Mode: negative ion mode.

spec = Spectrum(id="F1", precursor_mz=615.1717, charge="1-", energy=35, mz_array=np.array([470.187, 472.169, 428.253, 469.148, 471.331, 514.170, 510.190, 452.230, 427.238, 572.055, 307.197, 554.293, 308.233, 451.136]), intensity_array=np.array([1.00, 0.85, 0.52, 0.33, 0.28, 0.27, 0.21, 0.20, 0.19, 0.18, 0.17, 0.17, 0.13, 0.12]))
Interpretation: Composition C30H31O14-; not identified further. A better scan would help confirm this. Some main peaks are unassigned, so the spectrum may be mixed. Observed at 3458 s.

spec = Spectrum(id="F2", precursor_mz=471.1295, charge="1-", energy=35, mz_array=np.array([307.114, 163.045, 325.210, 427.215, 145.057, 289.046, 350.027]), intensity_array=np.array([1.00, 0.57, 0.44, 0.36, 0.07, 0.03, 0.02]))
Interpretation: Composition C24H23O10-; not identified further. A better scan would help confirm this. Observed at 3462 s.

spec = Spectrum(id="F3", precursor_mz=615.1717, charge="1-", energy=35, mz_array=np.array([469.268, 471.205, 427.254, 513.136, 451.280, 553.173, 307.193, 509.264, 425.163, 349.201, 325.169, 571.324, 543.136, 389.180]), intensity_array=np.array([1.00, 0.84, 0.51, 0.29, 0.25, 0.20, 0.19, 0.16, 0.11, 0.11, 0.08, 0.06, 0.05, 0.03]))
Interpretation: Composition C30H31O14-; not identified further. A better scan would help confirm this. Some main peaks are unassigned, so the spectrum may be mixed. Observed at 3462 s.

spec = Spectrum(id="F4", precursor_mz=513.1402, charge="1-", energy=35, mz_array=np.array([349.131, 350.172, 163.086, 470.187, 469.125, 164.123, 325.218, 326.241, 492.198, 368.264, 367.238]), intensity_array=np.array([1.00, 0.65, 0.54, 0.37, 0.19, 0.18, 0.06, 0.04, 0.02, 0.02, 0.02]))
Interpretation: Composition C26H25O11-; not identified further. A better scan would help confirm this. Some main peaks are unassigned, so the spectrum may be mixed. Observed at 3463 s.

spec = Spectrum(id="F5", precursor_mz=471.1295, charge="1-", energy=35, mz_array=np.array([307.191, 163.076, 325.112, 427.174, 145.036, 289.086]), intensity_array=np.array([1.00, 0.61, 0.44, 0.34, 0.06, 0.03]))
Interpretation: Composition C24H23O10-; not identified further. A better scan would help confirm this. Some main peaks are unassigned, so the spectrum may be mixed. Observed at 3464 s.

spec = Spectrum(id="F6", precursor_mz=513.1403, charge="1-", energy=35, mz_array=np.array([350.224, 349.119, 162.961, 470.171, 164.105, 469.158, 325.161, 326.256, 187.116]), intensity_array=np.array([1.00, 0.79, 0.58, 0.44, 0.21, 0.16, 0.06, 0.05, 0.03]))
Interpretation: Composition C26H25O11-; not identified further. A better scan would help confirm this. Some main peaks are unassigned, so the spectrum may be mixed. Observed at 3465 s.

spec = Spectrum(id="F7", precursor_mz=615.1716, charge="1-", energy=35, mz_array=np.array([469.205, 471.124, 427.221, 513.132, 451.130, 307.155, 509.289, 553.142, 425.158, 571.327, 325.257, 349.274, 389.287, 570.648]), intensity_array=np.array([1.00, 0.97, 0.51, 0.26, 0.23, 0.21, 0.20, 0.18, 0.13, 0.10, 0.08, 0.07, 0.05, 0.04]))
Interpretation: Composition C30H31O14-; not identified further. A better scan would help confirm this. Some main peaks are unassigned, so the spectrum may be mixed. Observed at 3466 s.

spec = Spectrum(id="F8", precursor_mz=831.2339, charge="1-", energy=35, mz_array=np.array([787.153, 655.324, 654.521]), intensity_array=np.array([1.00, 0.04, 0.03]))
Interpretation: Best ion formula, uncertain: C39H43O20-. A better scan would help confirm this. Some main peaks are unassigned, so the spectrum may be mixed. Observed at 3467 s.

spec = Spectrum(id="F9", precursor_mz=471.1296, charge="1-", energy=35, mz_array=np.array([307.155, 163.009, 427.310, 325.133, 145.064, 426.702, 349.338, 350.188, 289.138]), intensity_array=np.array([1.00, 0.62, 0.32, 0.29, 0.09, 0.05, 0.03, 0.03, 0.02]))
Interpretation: Composition C24H23O10-; not identified further. A better scan would help confirm this. Some main peaks are unassigned, so the spectrum may be mixed. Observed at 3467 s.

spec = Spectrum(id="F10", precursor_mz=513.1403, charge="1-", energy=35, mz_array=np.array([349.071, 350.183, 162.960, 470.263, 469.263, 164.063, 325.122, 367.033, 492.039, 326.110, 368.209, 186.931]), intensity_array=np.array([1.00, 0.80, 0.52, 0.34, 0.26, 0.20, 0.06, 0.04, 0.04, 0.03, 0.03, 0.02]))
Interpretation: Composition C26H25O11-; not identified further. A better scan would help confirm this. Some main peaks are unassigned, so the spectrum may be mixed. Observed at 3468 s.

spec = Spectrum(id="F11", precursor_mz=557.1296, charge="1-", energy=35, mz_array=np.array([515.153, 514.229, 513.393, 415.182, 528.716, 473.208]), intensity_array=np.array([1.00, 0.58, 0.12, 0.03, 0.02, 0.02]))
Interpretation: Best ion formula, uncertain: C27H25O13-. A better scan would help confirm this. Some main peaks are unassigned, so the spectrum may be mixed. Observed at 3471 s.

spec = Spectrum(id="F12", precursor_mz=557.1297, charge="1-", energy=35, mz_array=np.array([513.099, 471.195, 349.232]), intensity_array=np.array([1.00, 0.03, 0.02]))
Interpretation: Best ion formula, uncertain: C27H25O13-. A better scan would help confirm this. Observed at 3472 s.

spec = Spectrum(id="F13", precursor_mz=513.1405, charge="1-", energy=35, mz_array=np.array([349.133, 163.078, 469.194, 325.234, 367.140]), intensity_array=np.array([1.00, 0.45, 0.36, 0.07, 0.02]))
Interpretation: Composition C26H25O11-; not identified further. A better scan would help confirm this. Some main peaks are unassigned, so the spectrum may be mixed. Observed at 3472 s.

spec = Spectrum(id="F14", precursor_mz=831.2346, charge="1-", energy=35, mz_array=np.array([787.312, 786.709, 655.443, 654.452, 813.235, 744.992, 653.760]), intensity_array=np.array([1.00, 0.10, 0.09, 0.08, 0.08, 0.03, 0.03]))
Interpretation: Best ion formula, uncertain: C39H43O20-. A better scan would help confirm this. Some main peaks are unassigned, so the spectrum may be mixed. Observed at 3472 s.

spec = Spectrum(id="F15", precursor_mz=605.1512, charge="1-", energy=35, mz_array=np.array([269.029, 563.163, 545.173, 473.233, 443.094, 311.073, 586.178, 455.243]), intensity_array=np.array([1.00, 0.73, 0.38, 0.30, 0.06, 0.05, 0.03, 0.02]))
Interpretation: Composition C28H29O15-; not identified further. A better scan would help confirm this. Some main peaks are unassigned, so the spectrum may be mixed. Observed at 3473 s.

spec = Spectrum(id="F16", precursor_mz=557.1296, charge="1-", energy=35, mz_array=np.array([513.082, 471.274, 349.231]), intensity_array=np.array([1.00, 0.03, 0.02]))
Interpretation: Best ion formula, uncertain: C27H25O13-. A better scan would help confirm this. Some main peaks are unassigned, so the spectrum may be mixed. Observed at 3474 s.

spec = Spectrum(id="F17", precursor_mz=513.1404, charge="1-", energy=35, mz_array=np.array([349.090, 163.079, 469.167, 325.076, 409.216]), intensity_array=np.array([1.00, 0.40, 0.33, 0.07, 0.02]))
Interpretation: Composition C26H25O11-; not identified further. A better scan would help confirm this. Observed at 3474 s.

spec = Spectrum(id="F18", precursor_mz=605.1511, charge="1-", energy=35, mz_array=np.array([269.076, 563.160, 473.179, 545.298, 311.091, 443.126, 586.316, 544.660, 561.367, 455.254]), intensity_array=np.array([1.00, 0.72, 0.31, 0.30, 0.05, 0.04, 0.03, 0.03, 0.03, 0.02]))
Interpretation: Composition C28H29O15-; not identified further. A better scan would help confirm this. Some main peaks are unassigned, so the spectrum may be mixed. Observed at 3475 s.

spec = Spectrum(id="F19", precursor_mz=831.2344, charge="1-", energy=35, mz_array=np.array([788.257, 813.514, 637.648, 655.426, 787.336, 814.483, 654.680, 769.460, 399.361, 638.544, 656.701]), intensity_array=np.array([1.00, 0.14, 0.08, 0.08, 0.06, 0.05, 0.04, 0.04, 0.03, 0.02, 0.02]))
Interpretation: Best ion formula, uncertain: C39H43O20-. A better scan would help confirm this. Some main peaks are unassigned, so the spectrum may be mixed. Observed at 3475 s.

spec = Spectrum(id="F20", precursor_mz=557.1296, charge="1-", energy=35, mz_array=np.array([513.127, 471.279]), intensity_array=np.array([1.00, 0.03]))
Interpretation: Best ion formula, uncertain: C27H25O13-. A better scan would help confirm this. Some main peaks are unassigned, so the spectrum may be mixed. Observed at 3477 s.

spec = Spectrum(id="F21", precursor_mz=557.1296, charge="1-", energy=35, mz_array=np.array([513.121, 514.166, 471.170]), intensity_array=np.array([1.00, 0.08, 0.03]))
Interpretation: Best ion formula, uncertain: C27H25O13-. A better scan would help confirm this. Some main peaks are unassigned, so the spectrum may be mixed. Observed at 3477 s.

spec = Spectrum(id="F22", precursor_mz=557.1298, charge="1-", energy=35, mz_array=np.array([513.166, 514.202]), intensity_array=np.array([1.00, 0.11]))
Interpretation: Best ion formula, uncertain: C27H25O13-. A better scan would help confirm this. Some main peaks are unassigned, so the spectrum may be mixed. Observed at 3479 s.

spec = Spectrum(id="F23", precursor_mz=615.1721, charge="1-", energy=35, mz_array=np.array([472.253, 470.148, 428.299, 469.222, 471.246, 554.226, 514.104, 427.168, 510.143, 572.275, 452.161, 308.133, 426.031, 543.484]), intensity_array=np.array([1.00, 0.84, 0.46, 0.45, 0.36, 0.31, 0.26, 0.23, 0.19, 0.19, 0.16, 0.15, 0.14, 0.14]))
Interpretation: Composition C30H31O14-; not identified further. A better scan would help confirm this. Some main peaks are unassigned, so the spectrum may be mixed. Observed at 3480 s.

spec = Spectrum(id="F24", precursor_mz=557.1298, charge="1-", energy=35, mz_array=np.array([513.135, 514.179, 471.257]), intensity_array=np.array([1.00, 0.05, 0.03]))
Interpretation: Best ion formula, uncertain: C27H25O13-. A better scan would help confirm this. Observed at 3482 s.

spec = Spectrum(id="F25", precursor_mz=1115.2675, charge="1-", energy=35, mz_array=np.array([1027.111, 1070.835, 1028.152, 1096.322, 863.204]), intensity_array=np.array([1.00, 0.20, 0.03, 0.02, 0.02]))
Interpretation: Best ion formula, uncertain: C54H51O26-. This ion alone may not settle the call. Some main peaks are unassigned, so the spectrum may be mixed. Observed at 3482 s.

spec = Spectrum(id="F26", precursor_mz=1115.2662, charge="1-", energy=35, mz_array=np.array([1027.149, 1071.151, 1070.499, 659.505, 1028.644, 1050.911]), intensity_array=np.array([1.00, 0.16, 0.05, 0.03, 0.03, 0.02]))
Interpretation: Best ion formula, uncertain: C54H51O26-. This ion alone may not settle the call. Some main peaks are unassigned, so the spectrum may be mixed. Observed at 3485 s.

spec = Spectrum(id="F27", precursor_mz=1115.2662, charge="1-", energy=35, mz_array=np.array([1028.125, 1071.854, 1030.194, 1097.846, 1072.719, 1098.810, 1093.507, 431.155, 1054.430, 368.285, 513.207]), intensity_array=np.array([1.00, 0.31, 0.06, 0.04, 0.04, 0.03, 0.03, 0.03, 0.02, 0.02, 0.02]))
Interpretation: Best ion formula, uncertain: C54H51O26-. This ion alone may not settle the call. Some main peaks are unassigned, so the spectrum may be mixed. Observed at 3486 s.

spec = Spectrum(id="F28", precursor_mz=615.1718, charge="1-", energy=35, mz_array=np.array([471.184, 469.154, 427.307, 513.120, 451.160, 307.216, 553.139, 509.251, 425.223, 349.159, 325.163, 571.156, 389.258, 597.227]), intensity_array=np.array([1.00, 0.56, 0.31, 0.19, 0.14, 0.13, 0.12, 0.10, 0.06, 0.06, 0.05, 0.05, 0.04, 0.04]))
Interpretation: Composition C30H31O14-; not identified further. A better scan would help confirm this. Observed at 3487 s.

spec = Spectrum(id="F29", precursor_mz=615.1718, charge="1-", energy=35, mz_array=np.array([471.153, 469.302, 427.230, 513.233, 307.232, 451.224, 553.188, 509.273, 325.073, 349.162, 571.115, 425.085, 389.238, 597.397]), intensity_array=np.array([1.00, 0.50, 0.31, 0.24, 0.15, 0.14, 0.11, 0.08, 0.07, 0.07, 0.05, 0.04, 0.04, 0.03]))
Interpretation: Composition C30H31O14-; not identified further. A better scan would help confirm this. Observed at 3490 s.

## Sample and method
Listed for the study as a whole: Petroselinum crispum, blank sample
Acquired on: LTQ-FT (Thermo Fisher Scientific)
Run details: cultivar: Paramount; treatment: greenhouse grown, 34S labeled; organism: Petroselinum crispum; tissue: shoot
Title: LC-MS analysis of parsley
